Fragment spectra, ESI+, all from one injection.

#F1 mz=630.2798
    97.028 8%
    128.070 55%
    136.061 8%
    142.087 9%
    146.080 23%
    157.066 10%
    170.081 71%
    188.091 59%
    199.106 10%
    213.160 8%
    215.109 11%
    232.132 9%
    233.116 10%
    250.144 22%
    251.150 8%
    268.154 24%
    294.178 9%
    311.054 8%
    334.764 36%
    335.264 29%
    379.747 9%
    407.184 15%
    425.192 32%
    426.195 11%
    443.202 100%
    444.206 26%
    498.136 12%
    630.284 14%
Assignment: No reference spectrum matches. No confident formula. Low-mass fragments fit 142.087 C7H12NO2+. Elutes at 296 s.

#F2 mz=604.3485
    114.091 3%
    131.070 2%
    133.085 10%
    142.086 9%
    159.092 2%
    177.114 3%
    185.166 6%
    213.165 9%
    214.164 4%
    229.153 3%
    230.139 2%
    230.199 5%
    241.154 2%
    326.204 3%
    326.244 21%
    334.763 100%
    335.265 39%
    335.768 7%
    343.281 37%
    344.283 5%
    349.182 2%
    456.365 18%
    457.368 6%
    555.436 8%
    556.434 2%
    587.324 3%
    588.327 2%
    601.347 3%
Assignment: Tentative composition C26H54NO14+. Another ion of the same compound would help confirm this. Elutes at 296 s.

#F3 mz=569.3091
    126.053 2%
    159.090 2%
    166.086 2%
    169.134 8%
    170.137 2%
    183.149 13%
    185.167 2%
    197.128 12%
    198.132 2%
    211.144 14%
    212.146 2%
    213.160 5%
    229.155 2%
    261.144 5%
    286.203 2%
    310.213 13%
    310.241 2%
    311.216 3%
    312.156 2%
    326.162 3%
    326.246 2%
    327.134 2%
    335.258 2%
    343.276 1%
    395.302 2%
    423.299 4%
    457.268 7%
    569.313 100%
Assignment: Tentative composition C24H50NaO13+. Another ion of the same compound would help confirm this. Elutes at 300 s.

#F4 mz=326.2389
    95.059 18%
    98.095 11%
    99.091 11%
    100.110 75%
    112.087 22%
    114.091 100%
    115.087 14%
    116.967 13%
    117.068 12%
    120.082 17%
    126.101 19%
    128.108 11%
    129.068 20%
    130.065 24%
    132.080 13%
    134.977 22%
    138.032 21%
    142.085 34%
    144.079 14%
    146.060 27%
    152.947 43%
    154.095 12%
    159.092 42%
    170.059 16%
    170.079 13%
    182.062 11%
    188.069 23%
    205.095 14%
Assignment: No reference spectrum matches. No confident formula. Low-mass fragments fit 115.087 C5H11N2O+, 100.110 C6H14N+, 99.091 C5H11N2+, 98.095 C6H12N+. Elutes at 304 s.

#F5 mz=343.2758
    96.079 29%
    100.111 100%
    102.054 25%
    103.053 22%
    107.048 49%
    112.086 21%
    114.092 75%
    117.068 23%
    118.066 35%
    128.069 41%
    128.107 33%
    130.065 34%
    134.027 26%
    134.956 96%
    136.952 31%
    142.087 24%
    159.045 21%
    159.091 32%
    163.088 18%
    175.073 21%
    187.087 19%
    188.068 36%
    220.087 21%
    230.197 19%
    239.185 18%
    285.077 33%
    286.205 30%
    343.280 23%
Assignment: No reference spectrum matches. No confident formula. Low-mass fragments fit 102.054 C4H8NO2+, 100.111 C6H14N+. Elutes at 305 s.

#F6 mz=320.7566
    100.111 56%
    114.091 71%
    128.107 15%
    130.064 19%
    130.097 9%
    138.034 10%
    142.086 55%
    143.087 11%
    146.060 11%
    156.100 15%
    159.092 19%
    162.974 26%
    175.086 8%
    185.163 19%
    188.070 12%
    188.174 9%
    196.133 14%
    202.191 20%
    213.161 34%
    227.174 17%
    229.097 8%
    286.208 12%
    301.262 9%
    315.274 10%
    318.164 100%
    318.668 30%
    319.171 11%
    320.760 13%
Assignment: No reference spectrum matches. No confident formula. Low-mass fragments fit 100.111 C6H14N+. Elutes at 306 s.

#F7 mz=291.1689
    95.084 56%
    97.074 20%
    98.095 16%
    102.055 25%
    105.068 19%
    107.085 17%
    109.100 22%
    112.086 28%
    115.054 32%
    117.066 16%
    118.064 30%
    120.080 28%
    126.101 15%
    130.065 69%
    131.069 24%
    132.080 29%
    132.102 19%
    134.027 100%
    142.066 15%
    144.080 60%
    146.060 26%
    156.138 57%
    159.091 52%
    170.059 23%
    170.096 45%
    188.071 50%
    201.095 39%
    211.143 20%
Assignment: C16H23N2O3+; most likely C16H22N2O3 as [M+H]+. No structure assigned. Elutes at 306 s.
Fragment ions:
- 211.143 C11H19N2O2+ (loss of C5H4O)
- 188.071 C11H10NO2+
- 170.096 C12H12N+
- 159.091 C10H11N2+
- 156.138 C9H18NO+
- 146.060 C9H8NO+
- 144.080 C10H10N+
- 142.066 C10H8N+
- 132.102 C6H14NO2+
- 132.080 C9H10N+
- 130.065 C9H8N+
- 120.080 C8H10N+
- 118.064 C8H8N+
- 117.066 C4H9N2O2+
- 115.054 C9H7+
- 109.100 C8H13+
- 107.085 C8H11+
- 105.068 C8H9+
- 102.055 C4H8NO2+
- 98.095 C6H12N+
- 97.074 C5H9N2+
- 95.084 C7H11+

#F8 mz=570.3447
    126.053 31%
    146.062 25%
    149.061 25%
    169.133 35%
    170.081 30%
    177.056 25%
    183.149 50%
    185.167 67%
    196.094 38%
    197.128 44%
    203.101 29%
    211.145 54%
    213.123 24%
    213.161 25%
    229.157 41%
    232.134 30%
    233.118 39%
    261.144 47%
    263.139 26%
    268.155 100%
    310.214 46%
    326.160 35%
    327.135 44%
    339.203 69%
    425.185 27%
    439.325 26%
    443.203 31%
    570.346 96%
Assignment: C27H48N5O8+; most likely C27H47N5O8 as [M+H]+. No structure assigned. This scan alone may not settle the call. Elutes at 307 s.
Fragment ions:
- 570.346 C27H48N5O8+ (precursor)
- 425.185 C20H29N2O8+
- 326.160 C16H24NO6+
- 233.118 C14H17O3+
- 232.134 C14H18NO2+
- 229.157 C16H21O+
- 213.123 C10H17N2O3+
- 203.101 C8H15N2O4+
- 197.128 C10H17N2O2+
- 196.094 C10H14NO3+
- 183.149 C10H19N2O+
- 170.081 C8H12NO3+
- 169.133 C9H17N2O+
- 126.053 C6H8NO2+

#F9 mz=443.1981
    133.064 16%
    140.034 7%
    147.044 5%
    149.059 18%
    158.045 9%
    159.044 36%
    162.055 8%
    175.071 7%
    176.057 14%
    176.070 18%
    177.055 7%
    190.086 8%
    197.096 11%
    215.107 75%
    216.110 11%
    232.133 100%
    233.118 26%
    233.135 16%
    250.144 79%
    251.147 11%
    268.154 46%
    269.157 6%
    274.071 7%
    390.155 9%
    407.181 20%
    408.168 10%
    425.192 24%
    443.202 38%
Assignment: Likely Amicoumacin B, CC(C)CC(NC(=O)C(O)C(O)C(N)CC(=O)O)C(O)Cc1cccc(O)c1C(=O)O (C20H30N2O9, [M+H]+). Elutes at 308 s.
Fragment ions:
- 443.202 C20H31N2O9+ (precursor)
- 425.192 C20H29N2O8+ (loss of H2O)
- 408.168 C20H26NO8+ (loss of H2O + NH3)
- 407.181 C20H27N2O7+ (loss of 2 H2O)
- 390.155 C20H24NO7+ (loss of 2 H2O + NH3)
- 268.154 C14H22NO4+
- 250.144 C14H20NO3+
- 233.118 C14H17O3+
- 232.133 C14H18NO2+
- 215.107 C14H15O2+
- 197.096 C14H13O+
- 190.086 C11H12NO2+
- 177.055 C10H9O3+
- 176.070 C10H10NO2+
- 175.071 C6H11N2O4+
- 162.055 C9H8NO2+
- 159.044 C10H7O2+
- 158.045 C6H8NO4+
- 149.059 C9H9O2+
- 147.044 C9H7O2+
- 140.034 C6H6NO3+
- 133.064 C9H9O+
Possible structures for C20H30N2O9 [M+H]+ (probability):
- Amicoumacin B, CC(C)CC(NC(=O)C(O)C(O)C(N)CC(=O)O)C(O)Cc1cccc(O)c1C(=O)O (0.74)
- something else (0.26)

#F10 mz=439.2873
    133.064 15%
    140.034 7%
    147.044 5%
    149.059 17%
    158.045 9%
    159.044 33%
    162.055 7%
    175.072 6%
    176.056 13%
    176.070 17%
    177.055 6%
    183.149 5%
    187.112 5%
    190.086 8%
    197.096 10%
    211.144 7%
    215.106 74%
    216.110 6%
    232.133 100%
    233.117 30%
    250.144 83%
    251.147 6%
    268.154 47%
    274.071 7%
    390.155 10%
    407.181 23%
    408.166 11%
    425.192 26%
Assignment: Tentative composition C22H39N4O5+. Elutes at 310 s.
Fragment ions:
- 268.154 C14H22NO4+
- 250.144 C14H20NO3+
- 233.117 C14H17O3+
- 232.133 C14H18NO2+
- 215.106 C14H15O2+
- 211.144 C11H19N2O2+
- 197.096 C14H13O+
- 190.086 C11H12NO2+
- 187.112 C13H15O+
- 183.149 C10H19N2O+
- 177.055 C10H9O3+
- 176.070 C10H10NO2+
- 175.072 C6H11N2O4+
- 162.055 C9H8NO2+
- 159.044 C10H7O2+
- 158.045 C6H8NO4+
- 149.059 C9H9O2+
- 147.044 C9H7O2+
- 140.034 C6H6NO3+
- 133.064 C9H9O+

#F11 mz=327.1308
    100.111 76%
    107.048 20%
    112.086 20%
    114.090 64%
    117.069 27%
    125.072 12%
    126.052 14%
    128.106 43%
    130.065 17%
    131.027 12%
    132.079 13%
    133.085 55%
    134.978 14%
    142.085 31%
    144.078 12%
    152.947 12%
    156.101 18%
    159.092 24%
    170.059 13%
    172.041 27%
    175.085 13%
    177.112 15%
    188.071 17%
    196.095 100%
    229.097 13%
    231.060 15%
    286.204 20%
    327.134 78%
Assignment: Tentative composition C18H19N2O4+. The call may need more than this one scan. Elutes at 311 s.
Fragment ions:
- 327.134 C18H19N2O4+ (precursor)
- 229.097 C13H13N2O2+ (loss of C5H6O2)
- 196.095 C10H14NO3+
- 188.071 C11H10NO2+
- 175.085 C10H11N2O+
- 170.059 C11H8NO+
- 159.092 C10H11N2+
- 156.101 C8H14NO2+
- 142.085 C7H12NO2+
- 132.079 C9H10N+
- 130.065 C9H8N+
- 126.052 C6H8NO2+
- 125.072 C6H9N2O+
- 117.069 C9H9+
- 114.090 C6H12NO+
- 107.048 C7H7O+
Possible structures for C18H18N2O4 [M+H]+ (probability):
- O=C1NC(Cc2ccc(O)c(O)c2)C(=O)NC1Cc1ccccc1 (0.23)
- something else (0.77)

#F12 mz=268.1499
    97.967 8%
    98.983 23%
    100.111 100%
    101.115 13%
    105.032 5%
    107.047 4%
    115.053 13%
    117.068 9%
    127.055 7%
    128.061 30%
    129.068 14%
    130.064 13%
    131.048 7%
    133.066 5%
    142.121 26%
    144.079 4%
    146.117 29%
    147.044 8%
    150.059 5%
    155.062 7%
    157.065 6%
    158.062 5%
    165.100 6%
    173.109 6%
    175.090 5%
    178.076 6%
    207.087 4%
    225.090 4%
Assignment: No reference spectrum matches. Tentative formulas, best first: C14H22NO4+ (78% of fragment height). Low-mass fragments fit 100.111 C6H14N+. Elutes at 312 s.

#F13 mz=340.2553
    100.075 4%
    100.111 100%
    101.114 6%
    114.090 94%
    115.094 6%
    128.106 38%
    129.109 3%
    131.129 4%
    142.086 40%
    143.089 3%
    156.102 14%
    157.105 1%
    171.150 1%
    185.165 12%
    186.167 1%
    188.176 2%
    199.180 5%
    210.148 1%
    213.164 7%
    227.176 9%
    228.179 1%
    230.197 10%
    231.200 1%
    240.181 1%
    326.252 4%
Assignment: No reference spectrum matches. Tentative formulas, best first: C18H34N3O3+ (84% of fragment height). Low-mass fragments fit 100.111 C6H14N+. Elutes at 313 s.

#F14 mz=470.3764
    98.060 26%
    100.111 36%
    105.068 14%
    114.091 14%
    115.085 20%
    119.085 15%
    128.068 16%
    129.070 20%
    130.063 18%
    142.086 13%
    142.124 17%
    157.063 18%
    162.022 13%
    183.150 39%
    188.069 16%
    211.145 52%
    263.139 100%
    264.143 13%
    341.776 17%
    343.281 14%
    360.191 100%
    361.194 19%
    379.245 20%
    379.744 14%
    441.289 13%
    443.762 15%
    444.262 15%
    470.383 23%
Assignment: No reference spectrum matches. No confident formula. Low-mass fragments fit 129.070 C10H9+, 115.085 C5H11N2O+, 100.111 C6H14N+. Elutes at 315 s.

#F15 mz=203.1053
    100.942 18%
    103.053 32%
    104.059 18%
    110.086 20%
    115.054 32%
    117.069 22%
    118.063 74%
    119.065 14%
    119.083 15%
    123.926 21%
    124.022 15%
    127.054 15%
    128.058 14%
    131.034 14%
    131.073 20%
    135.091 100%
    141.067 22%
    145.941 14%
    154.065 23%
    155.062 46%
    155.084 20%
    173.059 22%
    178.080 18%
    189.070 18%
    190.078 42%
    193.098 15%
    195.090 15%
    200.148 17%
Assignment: Tentative composition C13H15O2+. This scan alone may not settle the call. Much of the strong signal is not assigned to this ion. Elutes at 316 s.

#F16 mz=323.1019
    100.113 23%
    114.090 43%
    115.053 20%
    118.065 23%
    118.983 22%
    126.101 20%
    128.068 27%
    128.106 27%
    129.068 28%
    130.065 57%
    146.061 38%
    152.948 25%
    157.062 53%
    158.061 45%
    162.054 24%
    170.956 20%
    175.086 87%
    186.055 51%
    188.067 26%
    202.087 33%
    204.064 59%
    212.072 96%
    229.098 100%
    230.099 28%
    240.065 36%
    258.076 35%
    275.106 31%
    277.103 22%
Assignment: Reads as calcium adduct ion (CaC14H21NO5+). Elutes at 317 s.

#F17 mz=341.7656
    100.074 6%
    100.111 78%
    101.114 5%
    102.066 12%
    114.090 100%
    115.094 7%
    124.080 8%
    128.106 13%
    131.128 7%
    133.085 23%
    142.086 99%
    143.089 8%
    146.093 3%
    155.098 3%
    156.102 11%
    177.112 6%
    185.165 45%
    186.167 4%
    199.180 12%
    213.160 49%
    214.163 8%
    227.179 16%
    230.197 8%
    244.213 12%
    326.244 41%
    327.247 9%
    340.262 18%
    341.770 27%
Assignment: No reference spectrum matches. No confident formula. Low-mass fragments fit 131.128 C5H15N4+, 100.111 C6H14N+. Elutes at 318 s.

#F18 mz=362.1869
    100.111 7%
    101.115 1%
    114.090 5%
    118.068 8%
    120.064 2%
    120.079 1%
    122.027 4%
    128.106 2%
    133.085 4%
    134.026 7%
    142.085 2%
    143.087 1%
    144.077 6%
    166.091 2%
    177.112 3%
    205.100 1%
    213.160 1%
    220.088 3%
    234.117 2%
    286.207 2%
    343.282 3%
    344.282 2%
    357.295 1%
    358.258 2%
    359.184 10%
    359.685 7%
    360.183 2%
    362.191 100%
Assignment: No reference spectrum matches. No confident formula. Low-mass fragments fit 120.064 C4H10NO3+, 100.111 C6H14N+. Elutes at 319 s.

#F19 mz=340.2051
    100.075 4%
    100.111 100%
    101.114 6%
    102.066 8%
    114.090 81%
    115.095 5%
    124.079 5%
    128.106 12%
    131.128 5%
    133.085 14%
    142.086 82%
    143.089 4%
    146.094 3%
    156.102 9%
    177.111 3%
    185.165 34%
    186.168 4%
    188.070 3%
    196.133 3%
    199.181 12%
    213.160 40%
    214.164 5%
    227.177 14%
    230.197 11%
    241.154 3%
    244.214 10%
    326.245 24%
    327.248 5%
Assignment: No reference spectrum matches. No confident formula. Low-mass fragments fit 131.128 C5H15N4+, 100.111 C6H14N+. Elutes at 321 s.

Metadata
Species: Photorhabdus or Xenorhabdus
Acquired on: impact
Study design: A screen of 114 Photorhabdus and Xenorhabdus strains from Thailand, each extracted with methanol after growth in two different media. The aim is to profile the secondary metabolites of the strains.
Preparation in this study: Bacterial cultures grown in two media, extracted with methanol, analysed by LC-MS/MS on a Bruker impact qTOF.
Method: Bruker impact qTOF LC-MS/MS
Extract: methanol
Material: bacterial culture extract
Title: PhotoXeno Thai screen
Repository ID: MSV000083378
